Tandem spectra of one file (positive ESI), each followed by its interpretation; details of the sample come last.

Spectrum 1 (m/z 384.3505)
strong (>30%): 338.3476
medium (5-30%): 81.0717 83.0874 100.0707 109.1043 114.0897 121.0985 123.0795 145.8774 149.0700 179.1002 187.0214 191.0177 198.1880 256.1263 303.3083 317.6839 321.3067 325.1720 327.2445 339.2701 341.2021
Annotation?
Best ion formula, uncertain: C23H46NO3+. This scan alone may not settle the call. Retention time: 456 s.

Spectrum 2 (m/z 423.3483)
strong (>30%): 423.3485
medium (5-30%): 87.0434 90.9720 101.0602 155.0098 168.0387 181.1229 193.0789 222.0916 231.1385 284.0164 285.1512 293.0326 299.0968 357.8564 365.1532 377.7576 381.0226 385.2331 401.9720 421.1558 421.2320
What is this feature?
Best ion formula, uncertain: C24H48NaO4+. Another ion of the same compound would help confirm this. Retention time: 462 s.

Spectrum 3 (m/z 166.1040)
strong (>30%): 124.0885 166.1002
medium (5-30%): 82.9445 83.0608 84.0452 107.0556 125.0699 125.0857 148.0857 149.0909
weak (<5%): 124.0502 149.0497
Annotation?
Not annotated. Retention time: 466 s.

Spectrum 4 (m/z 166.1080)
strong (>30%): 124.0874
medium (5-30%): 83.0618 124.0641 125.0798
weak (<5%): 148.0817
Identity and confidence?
Unassigned. Retention time: 469 s.

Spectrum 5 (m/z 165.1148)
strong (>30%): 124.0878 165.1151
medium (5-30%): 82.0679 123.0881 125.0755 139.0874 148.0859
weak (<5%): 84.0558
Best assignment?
Candidate ion formulas, none certain: C8H13N4+ (56% of fragment height). Under C8H13N4+: main product ions: 148.0859 C8H10N3+, 124.0878 C6H10N3+, 84.0558 C3H6N3+. Retention time: 474 s.

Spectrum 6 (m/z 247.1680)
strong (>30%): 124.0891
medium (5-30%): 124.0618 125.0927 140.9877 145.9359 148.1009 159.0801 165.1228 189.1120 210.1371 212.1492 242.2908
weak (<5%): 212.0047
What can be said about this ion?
Best ion formula, uncertain: C16H23O2+. This scan alone may not settle the call. Retention time: 477 s.
Peak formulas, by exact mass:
159.0801 C11H11O+ loss of C5H12O

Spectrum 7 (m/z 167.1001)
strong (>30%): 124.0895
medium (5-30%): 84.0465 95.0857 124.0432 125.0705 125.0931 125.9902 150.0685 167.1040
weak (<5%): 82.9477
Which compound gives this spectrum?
Best ion formula, uncertain: C8H12N3O+. The selected precursor is its M+1 isotope peak. Retention time: 479 s.

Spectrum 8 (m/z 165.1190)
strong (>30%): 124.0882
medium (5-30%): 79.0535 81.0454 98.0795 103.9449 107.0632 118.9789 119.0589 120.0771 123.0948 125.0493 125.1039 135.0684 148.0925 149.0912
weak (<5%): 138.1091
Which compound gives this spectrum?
Precursor loses NH3 to 148.0925. Retention time: 481 s.

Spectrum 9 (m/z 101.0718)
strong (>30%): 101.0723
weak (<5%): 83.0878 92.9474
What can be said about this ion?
The ion is C4H9N2O+. This scan alone may not settle the call. Retention time: 482 s.

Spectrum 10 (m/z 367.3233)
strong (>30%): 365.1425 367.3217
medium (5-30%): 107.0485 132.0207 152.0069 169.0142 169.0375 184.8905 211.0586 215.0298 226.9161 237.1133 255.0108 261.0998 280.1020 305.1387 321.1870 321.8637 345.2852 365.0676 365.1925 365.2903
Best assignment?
Best ion formula, uncertain: C23H43O3+. This scan alone may not settle the call. Some main peaks are unassigned, so the spectrum may be mixed. Retention time: 483 s.

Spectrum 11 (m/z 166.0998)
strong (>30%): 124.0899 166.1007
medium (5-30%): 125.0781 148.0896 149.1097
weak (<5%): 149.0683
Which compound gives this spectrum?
Candidate ion formulas, none certain: C6H17NO2P+ (45% of fragment height). Precursor loses H2O to 148.0896, C2H2O to 124.0899. Retention time: 485 s.

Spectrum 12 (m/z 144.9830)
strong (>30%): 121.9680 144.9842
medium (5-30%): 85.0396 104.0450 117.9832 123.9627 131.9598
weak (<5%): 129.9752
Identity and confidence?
Best ion formula, uncertain: C2H7ClO3P+. This scan alone may not settle the call. Some main peaks are unassigned, so the spectrum may be mixed. Retention time: 488 s.

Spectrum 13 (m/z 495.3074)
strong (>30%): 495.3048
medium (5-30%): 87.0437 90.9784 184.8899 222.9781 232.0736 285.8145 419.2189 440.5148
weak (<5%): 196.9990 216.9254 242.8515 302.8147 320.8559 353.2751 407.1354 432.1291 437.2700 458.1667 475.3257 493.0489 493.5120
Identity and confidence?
Best ion formula, uncertain: C29H44NaO5+. Another ion of the same compound would help confirm this. Retention time: 493 s.

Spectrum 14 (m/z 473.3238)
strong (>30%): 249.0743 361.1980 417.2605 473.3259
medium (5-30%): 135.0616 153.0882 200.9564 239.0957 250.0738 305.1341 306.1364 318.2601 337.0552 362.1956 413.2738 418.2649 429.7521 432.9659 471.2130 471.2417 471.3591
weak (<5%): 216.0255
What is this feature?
Best ion formula, uncertain: C29H45O5+. This scan alone may not settle the call. Retention time: 494 s.

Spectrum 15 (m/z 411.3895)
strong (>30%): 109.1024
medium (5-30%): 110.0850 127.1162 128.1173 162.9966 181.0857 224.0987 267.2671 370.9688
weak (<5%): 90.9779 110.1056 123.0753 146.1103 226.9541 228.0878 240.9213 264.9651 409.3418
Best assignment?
Small ions: 128.1173 C6H14N3+, 109.1024 C8H13+. Retention time: 495 s.

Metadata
Organism: Homo sapiens
Acquired on: impact
Sample metadata: time: day 0; material: feces; extract: ethanol-water (9:1); method: C18 reverse phase, ESI positive, Maxis Impact HD; clinical group: healthy
Data set: Malawi Legume Study
Repository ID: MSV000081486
